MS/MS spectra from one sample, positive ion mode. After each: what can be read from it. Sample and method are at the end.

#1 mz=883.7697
577.609:11 579.587:9[C42H75+] 599.562:87[C37H75O5+] 600.562:10 601.552:75[C38H74NaO3+] 602.601:6 605.581:11 627.583:100 628.550:9
-> Best ion formula, uncertain: C55H104NaO6+. Likely class: Glycerolipids. A better scan would help confirm this. Retention 1717 s.

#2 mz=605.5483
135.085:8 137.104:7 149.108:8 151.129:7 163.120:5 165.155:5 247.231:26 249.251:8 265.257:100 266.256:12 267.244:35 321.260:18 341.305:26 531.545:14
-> Best ion formula, uncertain: C39H73O4+. Retention 1717 s.

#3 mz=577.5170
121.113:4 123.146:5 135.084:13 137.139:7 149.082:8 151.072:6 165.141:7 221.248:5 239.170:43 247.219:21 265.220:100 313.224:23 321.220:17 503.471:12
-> Composition C37H69O4+; not identified further. A better scan would help confirm this. Some main peaks are unassigned, so the spectrum may be mixed. Retention 1720 s.

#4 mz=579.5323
95.085:58[C7H11+] 96.089:3 97.101:23[C7H13+] 109.101:40[C8H13+] 111.117:11[C8H15+] 121.101:5[C9H13+] 123.117:25[C9H15+] 135.117:5[C10H15+] 137.132:11[C10H17+] 151.148:5[C11H19+] 165.164:3[C12H21+] 239.237:15[C16H31O+] 267.269:8[C18H35O+] 579.534:100[C37H71O4+ precursor]
-> Best ion formula, uncertain: C37H71O4+. Retention 1721 s.

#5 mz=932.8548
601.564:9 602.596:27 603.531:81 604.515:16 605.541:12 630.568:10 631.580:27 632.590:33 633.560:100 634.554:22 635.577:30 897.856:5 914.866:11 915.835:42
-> Composition C59H112NO6+; not identified further. What was isolated is the M+2 isotope of that ion. Retention 1722 s.

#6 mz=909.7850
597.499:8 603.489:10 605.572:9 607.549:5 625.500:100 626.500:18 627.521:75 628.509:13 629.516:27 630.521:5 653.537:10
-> Composition C57H106NaO6+; not identified further. A better scan would help confirm this. Retention 1726 s.

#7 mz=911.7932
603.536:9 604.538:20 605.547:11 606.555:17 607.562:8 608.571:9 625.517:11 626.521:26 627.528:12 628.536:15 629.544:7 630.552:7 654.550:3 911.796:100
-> Best ion formula, uncertain: C57H106NaO6+. Likely class: Glycerolipids. What was isolated is the M+2 isotope of that ion. Retention 1729 s.

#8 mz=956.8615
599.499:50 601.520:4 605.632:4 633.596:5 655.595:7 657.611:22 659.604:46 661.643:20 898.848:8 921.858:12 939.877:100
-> Composition C61H114NO6+; not identified further. Retention 1730 s.

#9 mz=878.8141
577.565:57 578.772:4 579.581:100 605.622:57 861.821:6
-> Best ion formula, uncertain: C55H108NO6+. A better scan would help confirm this. Retention 1732 s.

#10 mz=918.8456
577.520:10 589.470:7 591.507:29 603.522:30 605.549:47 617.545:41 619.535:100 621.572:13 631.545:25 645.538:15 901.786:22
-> Composition C58H112NO6+; not identified further. A better scan would help confirm this. Retention 1732 s.

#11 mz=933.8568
603.624:57 604.614:98 605.654:18 606.614:19 608.680:18 630.701:16 631.614:44[C41H79N2O2+] 632.668:53[C43H86NO+] 633.664:68[C42H85N2O+] 634.645:100 635.672:42[C43H87O2+] 636.629:69[C41H82NO3+] 898.800:20 916.797:69
-> Best ion formula, uncertain: C58H113N2O6+. A better scan would help confirm this. Retention 1732 s.

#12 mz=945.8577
575.479:26[C35H63N2O4+] 576.531:47 602.573:15[C36H76NO5+] 603.535:28[C39H71O4+] 604.531:54[C38H70NO4+] 645.665:43[C43H85N2O+] 646.626:97 647.665:26 648.657:48[C47H84+•] 671.616:25[C41H83O6+] 672.641:51[C45H84O3+•] 927.997:17 928.885:100 945.871:29
-> Composition C59H113N2O6+; not identified further. Another ion of the same compound would help confirm this. Retention 1734 s.

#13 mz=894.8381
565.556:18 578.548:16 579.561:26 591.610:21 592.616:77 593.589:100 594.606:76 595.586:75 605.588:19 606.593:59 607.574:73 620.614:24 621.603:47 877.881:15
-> Best ion formula, uncertain: C56H110NO6+. What was isolated is the M+2 isotope of that ion. Retention 1737 s.

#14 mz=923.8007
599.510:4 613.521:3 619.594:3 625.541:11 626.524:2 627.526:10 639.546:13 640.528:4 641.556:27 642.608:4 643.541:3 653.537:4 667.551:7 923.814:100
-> Best ion formula, uncertain: C58H108NaO6+. Another ion of the same compound would help confirm this. Retention 1737 s.

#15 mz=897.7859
591.610:11 593.620:10[C40H81O2+] 599.565:22 601.606:10 605.616:10 612.669:5 613.591:100 614.579:18 615.599:87 616.580:11[C41H76O3+•] 619.678:4 627.609:83[C43H79O2+] 628.600:14 641.637:36
-> Likely formula C56H106O6 ([M+Na]+, ion C56H106NaO6+). A better scan would help confirm this. Retention 1739 s.

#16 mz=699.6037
147.117:4[C11H15+] 161.132:4[C12H17+] 303.229:95[C18H32NaO2+] 397.383:12[C29H49+] 699.604:100[C47H80NaO2+ precursor]
-> [M+Na]+ of C47H80O2; probably SE 29:1/18:2, CCCCCC=CCC=CCCCCCCCC(=O)OC1CCC2(C)C(=CCC3C2CCC2(C)C(C(C)CCC(CC)C(C)C)CCC32)C1 or a near isomer. Retention 1739 s.
Candidates for C47H80O2 [M+Na]+, with the chance of each: SE 29:1/18:2, CCCCCC=CCC=CCCCCCCCC(=O)OC1CCC2(C)C(=CCC3C2CCC2(C)C(C(C)CCC(CC)C(C)C)CCC32)C1: 80%; other: 20%

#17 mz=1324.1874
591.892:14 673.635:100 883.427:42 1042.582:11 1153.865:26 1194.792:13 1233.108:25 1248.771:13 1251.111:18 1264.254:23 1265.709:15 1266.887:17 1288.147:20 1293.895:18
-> Composition C90H156NaO4+; not identified further. Another ion of the same compound would help confirm this. Some main peaks are unassigned, so the spectrum may be mixed. Retention 1744 s.

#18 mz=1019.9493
95.085:14[C7H11+] 109.101:14[C8H13+] 121.101:10[C9H13+] 135.117:15[C10H15+] 147.117:22[C11H15+] 149.133:12[C11H17+] 161.132:14[C12H17+] 163.148:9[C12H19+] 175.148:11[C13H19+] 243.210:7[C18H27+] 369.351:52[C27H45+] 689.624:10[C48H81O2+] 737.695:14[C54H89+] 1019.949:100[C72H123O2+ precursor]
-> Likely formula C72H122O2 ([M+H]+, ion C72H123O2+). A better scan would help confirm this. Retention 1746 s.
Candidates for C72H122O2 [M+H]+, with the chance of each: CC(C)CCCC(C)C1CCC2C3CC=C4CC(CCCCCCCCC=CCCCCCCCC(=O)OC5CCC6(C)C(=CCC7C6CCC6(C)C(C(C)CCCC(C)C)CCC76)C5)CCC4(C)C3CCC12C: 25%; other: 75%

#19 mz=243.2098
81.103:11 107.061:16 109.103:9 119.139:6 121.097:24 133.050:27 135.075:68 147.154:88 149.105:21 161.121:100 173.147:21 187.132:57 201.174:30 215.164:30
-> Composition C18H27+; not identified further. A better scan would help confirm this. Some main peaks are unassigned, so the spectrum may be mixed. Retention 1748 s.

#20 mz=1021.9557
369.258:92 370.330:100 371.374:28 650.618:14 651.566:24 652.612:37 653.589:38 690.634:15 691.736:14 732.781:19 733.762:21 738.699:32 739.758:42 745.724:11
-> Best ion formula, uncertain: C72H123O2+. What was isolated is the M+2 isotope of that ion. Retention 1750 s.

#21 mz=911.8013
265.253:1[C18H33O+] 577.520:2[C37H69O4+] 599.502:2[C37H68NaO4+] 605.550:17 606.554:5 607.566:9[C39H75O4+] 608.570:3 627.532:18[C39H72NaO4+] 628.536:6 629.548:8 630.551:3 633.582:2[C41H77O4+] 655.563:3[C41H76NaO4+] 911.803:100[C57H108NaO6+ precursor]
-> Likely formula C57H108O6 ([M+Na]+, ion C57H108NaO6+). Likely class: Glycerolipids. Retention 1753 s.

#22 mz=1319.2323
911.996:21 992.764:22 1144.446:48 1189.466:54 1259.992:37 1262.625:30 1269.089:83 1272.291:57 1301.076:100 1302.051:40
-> Best ion formula, uncertain: C90H160NO4+. Another ion of the same compound would help confirm this. Retention 1755 s.

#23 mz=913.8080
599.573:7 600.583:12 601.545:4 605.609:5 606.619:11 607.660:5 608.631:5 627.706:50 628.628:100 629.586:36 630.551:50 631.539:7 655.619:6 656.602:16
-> Best ion formula, uncertain: C57H108NaO6+. What was isolated is the M+2 isotope of that ion. Retention 1756 s.

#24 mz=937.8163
265.253:1[C18H33O+] 597.486:1[C37H66NaO4+] 603.535:6[C39H71O4+] 605.550:2 625.516:6[C39H70NaO4+] 627.533:2 631.565:2 633.581:10 635.598:1[C41H79O4+] 653.548:3[C41H74NaO4+] 655.563:11 659.598:1[C43H79O4+] 681.579:2[C43H78NaO4+] 937.818:100[C59H110NaO6+ precursor]
-> Likely formula C59H110O6 ([M+Na]+, ion C59H110NaO6+). Retention 1756 s.

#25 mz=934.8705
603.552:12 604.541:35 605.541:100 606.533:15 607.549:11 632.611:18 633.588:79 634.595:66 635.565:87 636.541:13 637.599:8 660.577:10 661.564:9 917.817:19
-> Composition C59H114NO6+; not identified further. What was isolated is the M+2 isotope of that ion. Retention 1757 s.

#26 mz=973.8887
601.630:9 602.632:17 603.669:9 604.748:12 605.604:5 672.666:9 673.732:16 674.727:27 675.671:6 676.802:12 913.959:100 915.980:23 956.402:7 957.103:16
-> Best ion formula, uncertain: C61H117N2O6+. Another ion of the same compound would help confirm this. Some main peaks are unassigned, so the spectrum may be mixed. Retention 1761 s.

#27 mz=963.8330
597.586:5 601.541:7[C36H73O6+] 623.556:100[C37H76NaO5+] 624.543:22[C40H73NaO3+•] 625.560:4 659.655:7 661.655:9 681.633:89 682.659:22 683.657:83[C43H87O5+] 684.636:20 707.666:6 945.904:6 946.874:5
-> Best ion formula, uncertain: C61H112NaO6+. Retention 1761 s.

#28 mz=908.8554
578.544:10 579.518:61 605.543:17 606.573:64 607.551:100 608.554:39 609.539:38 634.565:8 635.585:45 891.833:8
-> Best ion formula, uncertain: C57H112NO6+. What was isolated is the M+2 isotope of that ion. Retention 1763 s.

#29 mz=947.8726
577.590:28[C39H77O2+] 578.608:22 579.398:43 591.485:24[C36H65NO5+•] 592.594:20 645.618:19[C43H81O3+] 647.595:56 648.713:100 650.666:24 660.559:27 665.545:22[C39H73N2O6+] 673.687:30[C46H89O2+] 674.737:39 930.832:44
-> Best ion formula, uncertain: C59H115N2O6+. A better scan would help confirm this. Retention 1763 s.

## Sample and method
Species: Homo sapiens
Instrument: LTQ Velos ETD
Clinical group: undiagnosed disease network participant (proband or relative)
Material: blood plasma
Method: LC-MS/MS lipidomics positive mode
Title: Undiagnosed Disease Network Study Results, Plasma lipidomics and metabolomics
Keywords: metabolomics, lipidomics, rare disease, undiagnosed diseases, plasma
